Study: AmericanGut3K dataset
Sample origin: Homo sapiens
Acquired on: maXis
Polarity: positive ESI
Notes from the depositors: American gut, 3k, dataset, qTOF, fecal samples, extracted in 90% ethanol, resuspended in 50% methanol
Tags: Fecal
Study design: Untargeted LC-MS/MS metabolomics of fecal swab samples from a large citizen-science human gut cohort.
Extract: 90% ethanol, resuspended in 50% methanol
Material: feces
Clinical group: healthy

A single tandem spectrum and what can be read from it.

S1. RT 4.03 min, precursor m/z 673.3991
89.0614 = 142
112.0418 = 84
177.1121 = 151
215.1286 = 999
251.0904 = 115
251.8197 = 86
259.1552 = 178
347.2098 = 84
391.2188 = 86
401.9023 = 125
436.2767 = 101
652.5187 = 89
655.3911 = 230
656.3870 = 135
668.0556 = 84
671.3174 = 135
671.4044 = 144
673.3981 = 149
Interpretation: Best ion formula, uncertain: C31H61O15+. A better scan would help confirm this. Confidence 0.76.
Structure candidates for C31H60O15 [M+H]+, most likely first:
C#CCOCCOCCOCCOCCOCCOCCOCCOCCOCCOCCOCCOCCOCCOCCO 9%
CC=C(C)C(=O)OCCOCCOCCOCCOCCOCCOCCOCCOCCOCCOCCOCCOCCO 3%
CC(C)(C)OC(=O)CCOCCOCCOCCOCCOCCOCCOCCOCCOCCOCCOCCOCC=O 3%
other 85%
Assigned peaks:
177.1121 C8H17O4+
215.1286 C11H19O4+
251.0904 C13H15O5+
655.3911 C31H59O14+ (loss of H2O)
673.3981 C31H61O15+ (precursor)
